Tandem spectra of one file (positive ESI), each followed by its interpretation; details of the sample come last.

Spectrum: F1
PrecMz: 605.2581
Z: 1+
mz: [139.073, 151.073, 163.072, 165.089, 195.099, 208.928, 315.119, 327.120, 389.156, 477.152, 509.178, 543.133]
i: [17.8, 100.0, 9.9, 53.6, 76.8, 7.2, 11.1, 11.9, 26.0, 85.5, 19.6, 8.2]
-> Likely formula C29H42O12 ([M+Na]+, ion C29H42NaO12+). A better scan would help confirm this. Confidence 0.73. Observed at 345 s.

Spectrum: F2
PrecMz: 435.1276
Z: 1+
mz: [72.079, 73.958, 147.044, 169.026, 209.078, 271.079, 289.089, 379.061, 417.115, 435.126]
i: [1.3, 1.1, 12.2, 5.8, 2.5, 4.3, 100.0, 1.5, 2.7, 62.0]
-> Formula candidates: C19H24NaO10+ 0.50. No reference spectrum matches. Observed at 324 s.

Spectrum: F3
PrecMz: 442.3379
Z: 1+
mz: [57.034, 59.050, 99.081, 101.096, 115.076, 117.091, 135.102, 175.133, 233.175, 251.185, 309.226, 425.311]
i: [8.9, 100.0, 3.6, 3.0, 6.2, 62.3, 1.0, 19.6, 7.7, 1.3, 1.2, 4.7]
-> Fragment formulas: 175.133 C9H19O3+, 117.091 C6H13O2+, 59.050 C3H7O+, 57.034 C3H5O+. [M+NH4]+ of C21H44O8, probably PPG (7), CC(O)COC(C)COC(C)COC(C)COC(C)COC(C)COC(C)CO. Confidence 0.86. Observed at 375 s.
Candidates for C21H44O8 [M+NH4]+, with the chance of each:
  PPG (7), CC(O)COC(C)COC(C)COC(C)COC(C)COC(C)COC(C)CO: 0.86
  CC(O)COCC(C)OCC(C)OCC(C)OCC(C)OCC(C)OCC(C)O: 0.03
  other: 0.11

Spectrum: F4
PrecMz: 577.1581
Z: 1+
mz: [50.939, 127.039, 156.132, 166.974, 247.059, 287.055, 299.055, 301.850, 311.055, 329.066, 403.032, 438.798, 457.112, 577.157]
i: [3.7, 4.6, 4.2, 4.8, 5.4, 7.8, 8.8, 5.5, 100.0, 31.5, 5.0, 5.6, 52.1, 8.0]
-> Tentative composition C27H29O14+. A better scan would help confirm this. Confidence 0.85. Observed at 334 s.

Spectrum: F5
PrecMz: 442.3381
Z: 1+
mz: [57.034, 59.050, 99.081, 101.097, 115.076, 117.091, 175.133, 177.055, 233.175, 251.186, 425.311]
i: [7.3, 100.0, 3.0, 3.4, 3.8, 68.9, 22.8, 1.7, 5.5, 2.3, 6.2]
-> Fragment formulas: 425.311 C21H45O8+, 233.175 C12H25O4+, 175.133 C9H19O3+, 117.091 C6H13O2+, 59.050 C3H7O+, 57.034 C3H5O+. [M+NH4]+ of C21H44O8, probably PPG (7), CC(O)COC(C)COC(C)COC(C)COC(C)COC(C)COC(C)CO. Confidence 0.86. Observed at 369 s.
Candidates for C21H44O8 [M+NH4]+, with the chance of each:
  PPG (7), CC(O)COC(C)COC(C)COC(C)COC(C)COC(C)COC(C)CO: 0.86
  CC(O)COCC(C)OCC(C)OCC(C)OCC(C)OCC(C)OCC(C)O: 0.03
  other: 0.11

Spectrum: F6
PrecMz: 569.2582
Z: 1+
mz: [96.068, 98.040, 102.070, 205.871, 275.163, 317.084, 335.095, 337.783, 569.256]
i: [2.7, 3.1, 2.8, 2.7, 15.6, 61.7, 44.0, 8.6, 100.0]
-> Fragment formulas: 335.095 C11H20NaO10+, 317.084 C11H18NaO9+, 275.163 C15H24NaO3+. Tentative composition C26H42NaO12+. Confidence 0.60. Observed at 348 s.

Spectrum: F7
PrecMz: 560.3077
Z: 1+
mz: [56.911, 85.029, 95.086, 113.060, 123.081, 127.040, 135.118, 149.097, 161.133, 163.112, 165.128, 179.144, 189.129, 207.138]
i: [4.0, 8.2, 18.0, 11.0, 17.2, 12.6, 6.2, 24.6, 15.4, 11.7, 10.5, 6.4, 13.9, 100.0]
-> Tentative composition C27H46NO11+. Confidence 0.60. Observed at 363 s.

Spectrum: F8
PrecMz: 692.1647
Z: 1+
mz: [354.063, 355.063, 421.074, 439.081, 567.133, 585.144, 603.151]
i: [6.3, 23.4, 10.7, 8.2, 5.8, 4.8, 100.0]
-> Formula candidates: C25H35NNaO20+ 0.32; C20H39NO23P+ 0.20. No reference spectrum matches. Observed at 366 s.

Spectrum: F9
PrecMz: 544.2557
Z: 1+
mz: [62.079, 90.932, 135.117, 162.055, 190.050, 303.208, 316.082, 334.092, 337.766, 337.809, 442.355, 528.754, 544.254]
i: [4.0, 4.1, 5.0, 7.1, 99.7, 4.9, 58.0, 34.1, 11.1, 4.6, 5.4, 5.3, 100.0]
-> Formula candidates: C29H38NO9+ 0.21; C24H43NNaO9S+ 0.09. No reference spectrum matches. Observed at 333 s.

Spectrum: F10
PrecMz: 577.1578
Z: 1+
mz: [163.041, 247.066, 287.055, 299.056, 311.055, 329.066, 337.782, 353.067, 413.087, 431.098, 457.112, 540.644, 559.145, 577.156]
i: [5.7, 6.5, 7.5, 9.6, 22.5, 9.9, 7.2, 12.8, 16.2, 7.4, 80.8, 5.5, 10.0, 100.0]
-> Tentative composition C27H29O14+. A better scan would help confirm this. Confidence 0.80. Observed at 345 s.

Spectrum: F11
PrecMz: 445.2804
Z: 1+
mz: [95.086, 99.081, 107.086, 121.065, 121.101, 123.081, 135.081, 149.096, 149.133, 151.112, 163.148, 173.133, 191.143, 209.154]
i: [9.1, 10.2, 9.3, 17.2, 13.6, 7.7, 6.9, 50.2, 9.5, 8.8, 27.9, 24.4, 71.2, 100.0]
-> Assigned ions: 209.154 C13H21O2+, 191.143 C13H19O+, 149.096 C10H13O+. Likely formula C23H40O8 ([M+H]+, ion C23H41O8+). Confidence 0.73. Observed at 359 s.

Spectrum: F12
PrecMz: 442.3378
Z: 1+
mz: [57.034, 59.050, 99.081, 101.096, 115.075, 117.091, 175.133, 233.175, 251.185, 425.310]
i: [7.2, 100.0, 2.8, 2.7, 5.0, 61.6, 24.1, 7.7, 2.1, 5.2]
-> Main product ions: 175.133 C9H19O3+, 117.091 C6H13O2+, 59.050 C3H7O+. [M+NH4]+ of C21H44O8, probably PPG (7), CC(O)COC(C)COC(C)COC(C)COC(C)COC(C)COC(C)CO. Confidence 0.86. Observed at 373 s.
Candidates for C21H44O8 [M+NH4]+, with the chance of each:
  PPG (7), CC(O)COC(C)COC(C)COC(C)COC(C)COC(C)COC(C)CO: 0.86
  CC(O)COCC(C)OCC(C)OCC(C)OCC(C)OCC(C)OCC(C)O: 0.03
  other: 0.11

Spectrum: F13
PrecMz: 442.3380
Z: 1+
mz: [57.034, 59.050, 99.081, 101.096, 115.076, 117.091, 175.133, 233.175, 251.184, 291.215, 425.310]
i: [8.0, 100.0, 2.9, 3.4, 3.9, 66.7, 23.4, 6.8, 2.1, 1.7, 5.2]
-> Fragments: 117.091 C6H13O2+, 59.050 C3H7O+. [M+NH4]+ of C21H44O8, probably PPG (7), CC(O)COC(C)COC(C)COC(C)COC(C)COC(C)COC(C)CO. Class: Organooxygen compounds. Confidence 0.86. Observed at 372 s.
Candidates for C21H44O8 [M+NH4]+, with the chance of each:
  PPG (7), CC(O)COC(C)COC(C)COC(C)COC(C)COC(C)COC(C)CO: 0.86
  CC(O)COCC(C)OCC(C)OCC(C)OCC(C)OCC(C)OCC(C)O: 0.03
  other: 0.11

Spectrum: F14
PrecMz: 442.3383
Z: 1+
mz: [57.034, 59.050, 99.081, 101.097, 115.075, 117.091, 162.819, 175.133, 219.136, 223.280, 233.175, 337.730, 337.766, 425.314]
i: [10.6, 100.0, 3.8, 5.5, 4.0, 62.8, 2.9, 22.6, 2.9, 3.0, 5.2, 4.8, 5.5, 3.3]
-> Main product ions: 175.133 C9H19O3+, 117.091 C6H13O2+, 59.050 C3H7O+. [M+NH4]+ of C21H44O8, probably PPG (7), CC(O)COC(C)COC(C)COC(C)COC(C)COC(C)COC(C)CO. Confidence 0.86. Observed at 366 s.
Candidates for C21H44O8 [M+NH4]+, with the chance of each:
  PPG (7), CC(O)COC(C)COC(C)COC(C)COC(C)COC(C)COC(C)CO: 0.86
  CC(O)COCC(C)OCC(C)OCC(C)OCC(C)OCC(C)OCC(C)O: 0.03
  other: 0.11

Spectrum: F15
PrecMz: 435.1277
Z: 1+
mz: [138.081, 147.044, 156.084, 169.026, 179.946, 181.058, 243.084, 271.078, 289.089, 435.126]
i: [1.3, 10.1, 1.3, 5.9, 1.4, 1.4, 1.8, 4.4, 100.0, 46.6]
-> Likely formula C16H28O10S ([M+Na]+, ion C16H28NaO10S+). A better scan would help confirm this. Confidence 0.76. Observed at 322 s.

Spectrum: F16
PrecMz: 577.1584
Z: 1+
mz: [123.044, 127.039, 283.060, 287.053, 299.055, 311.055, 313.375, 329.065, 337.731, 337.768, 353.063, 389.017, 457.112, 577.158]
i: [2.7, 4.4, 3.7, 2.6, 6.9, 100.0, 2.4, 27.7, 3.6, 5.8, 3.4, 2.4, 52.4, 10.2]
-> Tentative composition C27H29O14+. A better scan would help confirm this. Confidence 0.88. Observed at 333 s.

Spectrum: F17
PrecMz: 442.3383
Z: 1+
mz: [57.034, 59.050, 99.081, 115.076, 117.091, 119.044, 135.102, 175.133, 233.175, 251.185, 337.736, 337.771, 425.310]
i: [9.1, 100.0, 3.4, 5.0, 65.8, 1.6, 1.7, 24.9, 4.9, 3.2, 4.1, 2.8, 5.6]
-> Assigned ions: 425.310 C21H45O8+, 175.133 C9H19O3+, 117.091 C6H13O2+, 115.076 C6H11O2+, 59.050 C3H7O+, 57.034 C3H5O+. [M+NH4]+ of C21H44O8, probably PPG (7), CC(O)COC(C)COC(C)COC(C)COC(C)COC(C)COC(C)CO. Confidence 0.86. Observed at 367 s.
Candidates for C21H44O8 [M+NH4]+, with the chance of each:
  PPG (7), CC(O)COC(C)COC(C)COC(C)COC(C)COC(C)COC(C)CO: 0.86
  CC(O)COCC(C)OCC(C)OCC(C)OCC(C)OCC(C)OCC(C)O: 0.03
  other: 0.11

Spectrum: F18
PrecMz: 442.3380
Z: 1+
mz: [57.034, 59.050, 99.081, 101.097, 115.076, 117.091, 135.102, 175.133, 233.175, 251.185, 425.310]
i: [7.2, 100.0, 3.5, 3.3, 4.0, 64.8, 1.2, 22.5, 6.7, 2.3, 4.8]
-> Assigned ions: 175.133 C9H19O3+, 117.091 C6H13O2+, 59.050 C3H7O+. [M+NH4]+ of C21H44O8, probably PPG (7), CC(O)COC(C)COC(C)COC(C)COC(C)COC(C)COC(C)CO. Confidence 0.86. Observed at 370 s.
Candidates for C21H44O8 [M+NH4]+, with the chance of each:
  PPG (7), CC(O)COC(C)COC(C)COC(C)COC(C)COC(C)COC(C)CO: 0.86
  CC(O)COCC(C)OCC(C)OCC(C)OCC(C)OCC(C)OCC(C)O: 0.03
  other: 0.11

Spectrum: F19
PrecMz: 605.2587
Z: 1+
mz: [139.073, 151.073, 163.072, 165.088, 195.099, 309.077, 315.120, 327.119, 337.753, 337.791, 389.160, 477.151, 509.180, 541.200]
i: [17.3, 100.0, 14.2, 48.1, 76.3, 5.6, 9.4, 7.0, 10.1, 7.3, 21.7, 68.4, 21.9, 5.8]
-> Tentative composition C29H42NaO12+. A better scan would help confirm this. Confidence 0.59. Observed at 344 s.

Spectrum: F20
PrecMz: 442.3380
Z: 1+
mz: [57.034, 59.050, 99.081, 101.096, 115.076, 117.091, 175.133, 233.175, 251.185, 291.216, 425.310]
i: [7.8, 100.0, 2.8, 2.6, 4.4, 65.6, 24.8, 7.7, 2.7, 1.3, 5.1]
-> Peaks explained: 117.091 C6H13O2+, 59.050 C3H7O+. [M+NH4]+ of C21H44O8, probably PPG (7), CC(O)COC(C)COC(C)COC(C)COC(C)COC(C)COC(C)CO. Confidence 0.86. Observed at 371 s.
Candidates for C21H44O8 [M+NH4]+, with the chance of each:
  PPG (7), CC(O)COC(C)COC(C)COC(C)COC(C)COC(C)COC(C)CO: 0.86
  CC(O)COCC(C)OCC(C)OCC(C)OCC(C)OCC(C)OCC(C)O: 0.03
  other: 0.11

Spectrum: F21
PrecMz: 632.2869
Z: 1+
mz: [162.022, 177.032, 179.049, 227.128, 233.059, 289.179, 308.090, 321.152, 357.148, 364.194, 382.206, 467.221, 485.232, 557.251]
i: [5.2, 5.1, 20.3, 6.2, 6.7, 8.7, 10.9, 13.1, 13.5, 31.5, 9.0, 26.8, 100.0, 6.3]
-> Assigned ions: 485.232 C23H37N2O7S+, 467.221 C23H35N2O6S+, 364.194 C20H30NO3S+, 357.148 C16H25N2O5S+, 321.152 C18H25O3S+, 308.090 C10H18N3O6S+. Tentative composition C28H46N3O11S+. Confidence 0.56. Observed at 322 s.

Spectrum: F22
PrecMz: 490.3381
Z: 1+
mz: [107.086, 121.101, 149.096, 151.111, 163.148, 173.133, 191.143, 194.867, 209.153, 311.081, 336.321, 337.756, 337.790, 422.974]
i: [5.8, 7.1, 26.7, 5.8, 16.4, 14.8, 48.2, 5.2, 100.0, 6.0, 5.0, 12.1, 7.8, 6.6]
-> Assigned ions: 209.153 C13H21O2+, 191.143 C13H19O+, 149.096 C10H13O+. Tentative composition C25H48NO8+. Confidence 0.62. Observed at 359 s.

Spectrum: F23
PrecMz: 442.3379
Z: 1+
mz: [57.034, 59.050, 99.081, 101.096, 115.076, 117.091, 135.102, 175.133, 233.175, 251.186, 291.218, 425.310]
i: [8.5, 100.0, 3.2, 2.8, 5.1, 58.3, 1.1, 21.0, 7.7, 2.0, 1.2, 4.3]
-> [M+NH4]+ of C21H44O8, probably PPG (7), CC(O)COC(C)COC(C)COC(C)COC(C)COC(C)COC(C)CO. Class: Organooxygen compounds. Confidence 0.86. Observed at 374 s.
Candidates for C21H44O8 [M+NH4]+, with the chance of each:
  PPG (7), CC(O)COC(C)COC(C)COC(C)COC(C)COC(C)COC(C)CO: 0.86
  CC(O)COCC(C)OCC(C)OCC(C)OCC(C)OCC(C)OCC(C)O: 0.03
  other: 0.11

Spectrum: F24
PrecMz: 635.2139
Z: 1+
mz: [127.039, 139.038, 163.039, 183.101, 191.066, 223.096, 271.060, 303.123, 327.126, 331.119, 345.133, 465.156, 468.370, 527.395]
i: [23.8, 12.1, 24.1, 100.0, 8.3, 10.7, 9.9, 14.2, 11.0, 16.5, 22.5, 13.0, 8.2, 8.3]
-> Formula candidates: C22H39N2O19+ 0.40. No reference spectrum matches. Observed at 328 s.

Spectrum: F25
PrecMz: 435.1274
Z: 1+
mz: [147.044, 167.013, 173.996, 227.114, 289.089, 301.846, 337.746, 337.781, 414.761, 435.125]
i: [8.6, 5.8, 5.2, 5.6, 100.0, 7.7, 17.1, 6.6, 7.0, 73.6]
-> Likely formula C19H24O10 ([M+Na]+, ion C19H24NaO10+). A better scan would help confirm this. Confidence 0.86. Observed at 326 s.
Candidates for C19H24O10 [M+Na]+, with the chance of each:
  C=CCc1ccc(OC2OC(COC(=O)CC(=O)O)C(O)C(O)C2O)c(OC)c1: 0.36
  other: 0.64

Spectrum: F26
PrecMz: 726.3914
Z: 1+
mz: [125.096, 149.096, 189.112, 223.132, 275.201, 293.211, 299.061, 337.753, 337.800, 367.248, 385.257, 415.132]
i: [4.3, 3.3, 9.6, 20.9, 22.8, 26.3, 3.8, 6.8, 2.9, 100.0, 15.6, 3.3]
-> Tentative composition C33H60NO16+. This ion alone may not settle the call. Confidence 0.69. Observed at 374 s.

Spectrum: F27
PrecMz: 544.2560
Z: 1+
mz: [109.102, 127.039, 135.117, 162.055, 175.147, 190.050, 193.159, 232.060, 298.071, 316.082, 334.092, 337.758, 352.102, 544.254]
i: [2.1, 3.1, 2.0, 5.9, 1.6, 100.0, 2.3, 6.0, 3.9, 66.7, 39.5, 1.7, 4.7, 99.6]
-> Formula candidates: C29H38NO9+ 0.27. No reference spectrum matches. Observed at 331 s.

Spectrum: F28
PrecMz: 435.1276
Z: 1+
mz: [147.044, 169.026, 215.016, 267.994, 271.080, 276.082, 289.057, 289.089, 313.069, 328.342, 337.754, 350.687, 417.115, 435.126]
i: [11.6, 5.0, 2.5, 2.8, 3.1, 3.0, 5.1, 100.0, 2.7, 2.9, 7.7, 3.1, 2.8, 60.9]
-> Likely formula C19H24O10 ([M+Na]+, ion C19H24NaO10+). A better scan would help confirm this. Confidence 0.85. Observed at 325 s.
Candidates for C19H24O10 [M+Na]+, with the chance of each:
  C=CCc1ccc(OC2OC(COC(=O)CC(=O)O)C(O)C(O)C2O)c(OC)c1: 0.36
  other: 0.64

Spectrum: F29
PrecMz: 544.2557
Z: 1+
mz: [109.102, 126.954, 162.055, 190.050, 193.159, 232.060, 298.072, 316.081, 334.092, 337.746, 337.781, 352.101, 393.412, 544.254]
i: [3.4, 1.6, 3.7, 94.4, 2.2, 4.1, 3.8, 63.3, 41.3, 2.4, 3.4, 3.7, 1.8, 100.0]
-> Formula candidates: C29H38NO9+ 0.34. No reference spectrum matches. Observed at 332 s.

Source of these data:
Organism or sample type: Begonia
Instrument: Orbitrap Fusion
Study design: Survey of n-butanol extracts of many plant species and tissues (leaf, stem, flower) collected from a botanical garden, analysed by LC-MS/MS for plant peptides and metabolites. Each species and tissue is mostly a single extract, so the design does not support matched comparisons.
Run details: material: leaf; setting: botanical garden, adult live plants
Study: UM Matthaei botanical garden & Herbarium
